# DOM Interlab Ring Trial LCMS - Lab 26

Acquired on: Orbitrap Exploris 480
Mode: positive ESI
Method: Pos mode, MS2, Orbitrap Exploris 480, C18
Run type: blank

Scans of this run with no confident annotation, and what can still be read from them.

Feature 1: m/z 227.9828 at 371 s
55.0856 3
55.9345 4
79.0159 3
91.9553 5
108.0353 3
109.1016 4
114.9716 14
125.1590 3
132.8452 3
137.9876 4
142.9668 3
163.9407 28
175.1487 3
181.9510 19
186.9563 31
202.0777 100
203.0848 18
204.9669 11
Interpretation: Reads as inorganic or metal-containing ion.

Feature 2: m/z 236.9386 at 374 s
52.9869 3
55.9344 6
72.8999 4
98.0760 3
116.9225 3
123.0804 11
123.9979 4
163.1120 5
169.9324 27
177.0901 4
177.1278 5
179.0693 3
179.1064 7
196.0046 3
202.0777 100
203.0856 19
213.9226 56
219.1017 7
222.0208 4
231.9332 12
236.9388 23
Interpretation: Reads as inorganic or metal-containing ion.

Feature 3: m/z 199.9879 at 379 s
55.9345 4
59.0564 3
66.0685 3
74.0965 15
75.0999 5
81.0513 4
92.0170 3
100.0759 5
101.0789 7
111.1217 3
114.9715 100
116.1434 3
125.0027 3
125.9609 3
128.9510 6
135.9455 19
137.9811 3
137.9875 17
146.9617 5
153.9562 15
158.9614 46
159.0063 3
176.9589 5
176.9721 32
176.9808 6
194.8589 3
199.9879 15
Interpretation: Reads as inorganic or metal-containing ion.

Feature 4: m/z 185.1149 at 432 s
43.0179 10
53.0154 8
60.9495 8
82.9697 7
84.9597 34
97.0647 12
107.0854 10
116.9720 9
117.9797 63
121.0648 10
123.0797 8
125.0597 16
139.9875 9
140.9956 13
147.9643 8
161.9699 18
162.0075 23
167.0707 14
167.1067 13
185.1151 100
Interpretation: No confident match or formula.

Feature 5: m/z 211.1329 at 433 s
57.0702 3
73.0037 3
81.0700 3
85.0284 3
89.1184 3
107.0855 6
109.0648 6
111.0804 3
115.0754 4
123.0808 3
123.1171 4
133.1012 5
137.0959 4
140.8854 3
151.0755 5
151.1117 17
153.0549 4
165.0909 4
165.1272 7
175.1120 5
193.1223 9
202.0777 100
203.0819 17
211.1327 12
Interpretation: C12H19O3+; most likely C12H18O3 as [M+H]+. No structure assigned. Some main peaks are unassigned, so the spectrum may be mixed.

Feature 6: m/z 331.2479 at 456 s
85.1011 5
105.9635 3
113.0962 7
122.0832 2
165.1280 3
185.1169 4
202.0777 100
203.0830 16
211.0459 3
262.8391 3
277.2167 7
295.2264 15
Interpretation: Neutral losses: 2 H2O to 295.2264.

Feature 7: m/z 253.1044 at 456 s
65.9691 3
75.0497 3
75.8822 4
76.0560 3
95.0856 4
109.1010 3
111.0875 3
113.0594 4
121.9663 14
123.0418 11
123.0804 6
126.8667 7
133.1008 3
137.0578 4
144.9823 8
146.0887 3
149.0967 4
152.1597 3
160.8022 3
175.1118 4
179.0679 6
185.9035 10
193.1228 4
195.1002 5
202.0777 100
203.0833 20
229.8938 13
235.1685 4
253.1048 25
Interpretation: Best ion formula, uncertain: C11H18NaO5+. This spectrum alone may not be enough to confirm it. Some main peaks are unassigned, so the spectrum may be mixed.

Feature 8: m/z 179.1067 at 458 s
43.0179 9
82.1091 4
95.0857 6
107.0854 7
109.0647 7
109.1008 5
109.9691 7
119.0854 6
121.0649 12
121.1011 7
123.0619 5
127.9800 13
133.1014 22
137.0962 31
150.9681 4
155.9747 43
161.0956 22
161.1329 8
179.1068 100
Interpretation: The ion is C11H15O2+.
Peaks:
  43.0179: C2H3O+
  95.0857: C7H11+
  107.0854: C8H11+
  109.0647: C7H9O+
  109.1008: C8H13+
  119.0854: C9H11+
  121.0649: C8H9O+
  121.1011: C9H13+
  133.1014: C10H13+
  137.0962: C9H13O+
  161.0956: C11H13O+
  179.1068: C11H15O2+ precursor

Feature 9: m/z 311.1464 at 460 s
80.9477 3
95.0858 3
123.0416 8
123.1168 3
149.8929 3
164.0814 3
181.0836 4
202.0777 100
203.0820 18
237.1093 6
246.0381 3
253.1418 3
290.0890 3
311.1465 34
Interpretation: Best ion formula, uncertain: C14H24NaO6+. This ion alone may not settle the call. Some main peaks are unassigned, so the spectrum may be mixed.

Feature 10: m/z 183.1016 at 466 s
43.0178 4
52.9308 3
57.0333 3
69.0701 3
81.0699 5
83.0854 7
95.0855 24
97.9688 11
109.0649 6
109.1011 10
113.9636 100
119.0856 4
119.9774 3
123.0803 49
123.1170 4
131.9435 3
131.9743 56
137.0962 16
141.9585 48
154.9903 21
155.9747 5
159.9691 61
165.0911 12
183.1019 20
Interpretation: Best ion formula, uncertain: C10H15O3+. This scan alone may not settle the call. Some main peaks are unassigned, so the spectrum may be mixed.

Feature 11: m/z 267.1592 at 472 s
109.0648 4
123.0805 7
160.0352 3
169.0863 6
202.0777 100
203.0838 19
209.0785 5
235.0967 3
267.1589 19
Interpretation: The ion is C15H23O4+. This scan alone may not settle the call. Some main peaks are unassigned, so the spectrum may be mixed.

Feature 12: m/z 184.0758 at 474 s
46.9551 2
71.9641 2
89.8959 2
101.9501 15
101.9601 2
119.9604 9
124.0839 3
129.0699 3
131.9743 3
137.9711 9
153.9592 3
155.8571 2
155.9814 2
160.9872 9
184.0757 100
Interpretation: Reads as inorganic or metal-containing ion.

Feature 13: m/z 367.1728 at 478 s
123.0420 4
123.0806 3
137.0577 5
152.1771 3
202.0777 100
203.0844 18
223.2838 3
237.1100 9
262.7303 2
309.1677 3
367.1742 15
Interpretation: Best ion formula, uncertain: C17H28NaO7+. This spectrum alone may not be enough to confirm it. Some main peaks are unassigned, so the spectrum may be mixed.

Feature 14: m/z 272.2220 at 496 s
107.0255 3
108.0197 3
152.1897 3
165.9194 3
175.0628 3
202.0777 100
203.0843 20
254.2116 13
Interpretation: Best ion formula, uncertain: C15H30NO3+. Some main peaks are unassigned, so the spectrum may be mixed.

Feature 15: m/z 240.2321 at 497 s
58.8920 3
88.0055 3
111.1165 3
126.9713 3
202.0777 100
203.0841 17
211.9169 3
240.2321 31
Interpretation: The ion is C15H30NO+. May be an in-source fragment. Some main peaks are unassigned, so the spectrum may be mixed.

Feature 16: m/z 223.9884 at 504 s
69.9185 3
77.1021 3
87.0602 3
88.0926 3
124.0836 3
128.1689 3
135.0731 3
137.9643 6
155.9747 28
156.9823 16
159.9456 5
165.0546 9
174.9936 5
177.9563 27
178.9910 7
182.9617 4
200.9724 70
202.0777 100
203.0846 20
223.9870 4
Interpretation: Reads as metal adduct ion.
